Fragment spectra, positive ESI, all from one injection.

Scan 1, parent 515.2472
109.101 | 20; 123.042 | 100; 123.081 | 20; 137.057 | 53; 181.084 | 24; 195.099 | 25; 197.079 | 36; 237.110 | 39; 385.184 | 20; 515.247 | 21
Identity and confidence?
Best ion formula, uncertain: C21H35N6O9+. This spectrum alone may not be enough to confirm it. Retention time: 495 s.
Annotated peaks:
- m/z 109.101 C8H13+
- m/z 123.081 C8H11O+
- m/z 181.084 C6H9N6O+
- m/z 195.099 C7H11N6O+
- m/z 197.079 C6H9N6O2+
- m/z 237.110 C9H13N6O2+
- m/z 385.184 C15H25N6O6+
- m/z 515.247 C21H35N6O9+ (precursor)

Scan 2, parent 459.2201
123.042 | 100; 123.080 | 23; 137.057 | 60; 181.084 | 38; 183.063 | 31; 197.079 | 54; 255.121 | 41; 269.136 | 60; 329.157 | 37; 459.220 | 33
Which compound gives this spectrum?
Reads as magnesium adduct ion (MgC16H38N3O8Cl+). Retention time: 495 s.

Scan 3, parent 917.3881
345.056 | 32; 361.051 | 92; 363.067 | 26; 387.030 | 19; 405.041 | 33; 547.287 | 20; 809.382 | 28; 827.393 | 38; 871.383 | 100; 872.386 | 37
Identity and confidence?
Mass differences fit CH2O2 to 871.383. No formula scored well. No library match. Retention time: 451 s.

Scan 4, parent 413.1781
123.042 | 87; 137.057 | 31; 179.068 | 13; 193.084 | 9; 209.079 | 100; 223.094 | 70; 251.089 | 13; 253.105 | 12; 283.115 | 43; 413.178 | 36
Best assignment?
C18H30NaO9+; most likely C18H30O9 as [M+Na]+. No structure assigned. Retention time: 495 s.
Annotated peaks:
- m/z 123.042 C5H8NaO2+
- m/z 137.057 C6H10NaO2+
- m/z 179.068 C8H12NaO3+
- m/z 193.084 C9H14NaO3+
- m/z 209.079 C9H14NaO4+
- m/z 223.094 C10H16NaO4+
- m/z 251.089 C11H16NaO5+
- m/z 253.105 C11H18NaO5+
- m/z 283.115 C12H20NaO6+
- m/z 413.178 C18H30NaO9+ (precursor)

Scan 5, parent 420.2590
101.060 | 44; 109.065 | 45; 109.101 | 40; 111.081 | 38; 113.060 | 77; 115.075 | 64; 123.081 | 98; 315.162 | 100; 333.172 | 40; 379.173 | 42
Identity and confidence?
C20H38NO8+; most likely C20H34O8 as [M+NH4]+. No structure assigned. Retention time: 495 s.
Annotated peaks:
- m/z 101.060 C5H9O2+
- m/z 109.065 C7H9O+
- m/z 109.101 C8H13+
- m/z 111.081 C7H11O+
- m/z 113.060 C6H9O2+
- m/z 115.075 C6H11O2+
- m/z 123.081 C8H11O+

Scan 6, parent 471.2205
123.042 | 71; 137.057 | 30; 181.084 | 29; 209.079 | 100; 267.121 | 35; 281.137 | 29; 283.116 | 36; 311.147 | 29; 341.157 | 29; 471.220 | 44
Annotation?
Tentative formulas, best first: C21H36NaO10+ (100% of fragment height). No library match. Retention time: 495 s.

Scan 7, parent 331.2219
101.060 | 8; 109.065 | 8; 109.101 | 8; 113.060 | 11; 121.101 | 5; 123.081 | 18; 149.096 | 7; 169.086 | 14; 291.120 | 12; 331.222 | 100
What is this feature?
By mass alone: 123.081 C8H11O+, 121.101 C9H13+, 113.060 C6H9O2+, 109.101 C8H13+, 109.065 C7H9O+, 101.060 C5H9O2+. No formula scored well. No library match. Retention time: 483 s.

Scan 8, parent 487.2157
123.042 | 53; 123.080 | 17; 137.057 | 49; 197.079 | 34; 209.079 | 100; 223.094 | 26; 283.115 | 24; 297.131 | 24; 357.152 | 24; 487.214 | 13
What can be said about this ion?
Tentative formulas, best first: C21H36NaO11+ (97% of fragment height). Top candidate: [M+Na]+ of C21H36O11. If C21H36NaO11+: main product ions: 357.152 C15H26NaO8+, 297.131 C13H22NaO6+, 283.115 C12H20NaO6+, 223.094 C10H16NaO4+, 209.079 C9H14NaO4+, 197.079 C8H14NaO4+, 137.057 C6H10NaO2+, 123.080 C8H11O+, 123.042 C5H8NaO2+. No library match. Retention time: 496 s.

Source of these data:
Species: Herbiconiux sp. YR403
Instrument: Q Exactive
Material: culture supernatant
Medium: R2A
Strain: Herbiconiux sp. YR403
Extract: methanol-water (1:1)
Method: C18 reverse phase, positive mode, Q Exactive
Data set: Populus trees 153 microbial isolates
